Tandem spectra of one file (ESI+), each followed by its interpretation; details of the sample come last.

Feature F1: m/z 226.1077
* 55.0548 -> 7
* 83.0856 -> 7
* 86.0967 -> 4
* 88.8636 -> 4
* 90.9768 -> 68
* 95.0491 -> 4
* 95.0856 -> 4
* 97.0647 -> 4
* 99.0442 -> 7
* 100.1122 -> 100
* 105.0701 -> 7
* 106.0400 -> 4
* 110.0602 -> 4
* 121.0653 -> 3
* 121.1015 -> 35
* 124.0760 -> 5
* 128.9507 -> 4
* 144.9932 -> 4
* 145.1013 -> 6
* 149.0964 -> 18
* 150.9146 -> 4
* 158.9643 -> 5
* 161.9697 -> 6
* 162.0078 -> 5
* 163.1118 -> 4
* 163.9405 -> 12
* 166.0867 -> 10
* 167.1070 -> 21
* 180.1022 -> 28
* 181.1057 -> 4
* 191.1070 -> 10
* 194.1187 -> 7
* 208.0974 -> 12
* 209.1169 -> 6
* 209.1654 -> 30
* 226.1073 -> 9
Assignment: C11H16NO4+; most likely C11H15NO4 as [M+H]+. No structure assigned. Retention 2.6 min.

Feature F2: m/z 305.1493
* 70.0655 -> 12 C4H8N+
* 90.9768 -> 28
* 91.8884 -> 10
* 91.8907 -> 8
* 94.9575 -> 6
* 112.0871 -> 7
* 128.8691 -> 6
* 160.0759 -> 100 C10H10NO+
* 161.0793 -> 12
* 177.9560 -> 6
* 197.0113 -> 11
* 215.8305 -> 7
* 245.0454 -> 8
* 247.0592 -> 8
* 249.9225 -> 6
* 287.1397 -> 27 C16H19N2O3+
* 289.0703 -> 11
Assignment: Tentative composition C16H21N2O4+. Retention 2.6 min.

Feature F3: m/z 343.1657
* 70.0654 -> 11 C4H8N+
* 72.0811 -> 32 C4H10N+
* 83.0463 -> 6
* 83.0491 -> 6 C5H7O+
* 86.0965 -> 100 C5H12N+
* 89.0599 -> 9
* 89.1196 -> 7
* 96.0444 -> 30 C5H6NO+
* 120.0810 -> 17 C8H10N+
* 130.0868 -> 8 C6H12NO2+
* 133.0862 -> 8
* 137.0603 -> 13 C8H9O2+
* 146.0603 -> 16 C9H8NO+
* 151.1230 -> 6 C9H15N2+
* 162.0550 -> 7 C9H8NO2+
* 163.0395 -> 15 C9H7O3+
* 166.0863 -> 7 C9H12NO2+
* 185.1655 -> 57
* 199.1815 -> 10
* 208.0609 -> 8 C10H10NO4+
* 213.1599 -> 17
* 221.9901 -> 6
* 222.0031 -> 6
* 222.1333 -> 6
* 343.1654 -> 59 C19H23N2O4+ (precursor)
Assignment: Tentative composition C19H23N2O4+. Another ion of the same compound would help confirm this. Retention 2.6 min.

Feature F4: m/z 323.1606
* 124.0760 -> 21 C7H10NO+
* 136.0761 -> 8 C8H10NO+
* 164.0706 -> 100 C9H10NO2+
* 165.0741 -> 10
* 182.0816 -> 78 C9H12NO3+
* 183.0850 -> 9
Assignment: Tentative composition C16H23N2O5+. Retention 2.7 min.

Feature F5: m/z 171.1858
* 72.0447 -> 5
* 72.0810 -> 12 C4H10N+
* 86.0966 -> 7 C5H12N+
* 88.9527 -> 6
* 89.0710 -> 8
* 89.9400 -> 2
* 100.1121 -> 100 C6H14N+
* 101.1156 -> 6
* 107.9506 -> 3
* 109.1014 -> 2
* 111.0442 -> 2
* 111.0806 -> 2
* 113.1075 -> 16 C6H13N2+
* 125.9612 -> 3
* 128.1437 -> 5 C8H18N+
* 130.9668 -> 10
* 131.9301 -> 2
* 142.1467 -> 58
* 143.1498 -> 5
* 148.0189 -> 2
* 148.9772 -> 14
* 149.9406 -> 5
* 149.9615 -> 3
* 150.0141 -> 3
* 171.1857 -> 14 C10H23N2+ (precursor)
Assignment: C10H23N2+; most likely C10H22N2 as [M+H]+. No structure assigned. Retention 2.7 min.
Possible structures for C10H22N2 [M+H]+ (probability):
  N,N,N',N'-tetraethylethene-1,2-diamine, CCN(C=CN(CC)CC)CC 0.17
  something else 0.83

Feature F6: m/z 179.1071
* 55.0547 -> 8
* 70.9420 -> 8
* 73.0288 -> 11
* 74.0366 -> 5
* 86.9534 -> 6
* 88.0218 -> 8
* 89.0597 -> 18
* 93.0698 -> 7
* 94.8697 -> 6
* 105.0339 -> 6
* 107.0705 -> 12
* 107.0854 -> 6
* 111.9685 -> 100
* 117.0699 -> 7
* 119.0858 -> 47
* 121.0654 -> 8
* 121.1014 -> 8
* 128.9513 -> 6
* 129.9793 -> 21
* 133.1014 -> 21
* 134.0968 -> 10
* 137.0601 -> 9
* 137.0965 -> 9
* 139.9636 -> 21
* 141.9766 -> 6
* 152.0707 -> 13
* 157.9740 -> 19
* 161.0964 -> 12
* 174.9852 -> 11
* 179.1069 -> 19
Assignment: C11H15O2+; most likely C11H14O2 as [M+H]+. No structure assigned. Retention 2.7 min.

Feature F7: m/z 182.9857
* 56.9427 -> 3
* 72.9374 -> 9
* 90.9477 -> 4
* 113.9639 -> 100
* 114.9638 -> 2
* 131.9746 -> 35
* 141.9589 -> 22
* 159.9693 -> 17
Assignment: Reads as inorganic or metal-containing ion. Retention 2.6 min.

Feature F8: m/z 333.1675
* 70.0657 -> 7 C4H8N+
* 79.9568 -> 6
* 86.0965 -> 5 C5H12N+
* 88.0588 -> 6
* 91.8905 -> 6
* 95.0492 -> 5 C6H7O+
* 111.0556 -> 7 C5H7N2O+
* 132.0448 -> 7 C8H6NO+
* 179.1820 -> 5
* 206.1258 -> 5 C6H16N5O3+
* 245.0920 -> 8 C13H13N2O3+
* 251.2885 -> 5
* 252.9136 -> 5
* 255.0329 -> 5
* 259.1193 -> 50 C13H15N4O2+
* 284.1141 -> 7 C14H14N5O2+
* 291.1450 -> 100 C14H19N4O3+
* 292.1489 -> 15
* 302.1247 -> 69 C14H16N5O3+
* 303.1287 -> 8
* 333.1667 -> 87 C15H21N6O3+ (precursor)
Assignment: Tentative composition C15H21N6O3+. This scan alone may not settle the call. Retention 2.7 min.

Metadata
Organism: Homo sapiens
Instrument: Q Exactive
Preparation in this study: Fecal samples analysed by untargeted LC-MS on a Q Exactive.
Clinical group: inflammatory bowel disease
Material: feces
Title: IBD Stool Samples Metabolomics
Keywords: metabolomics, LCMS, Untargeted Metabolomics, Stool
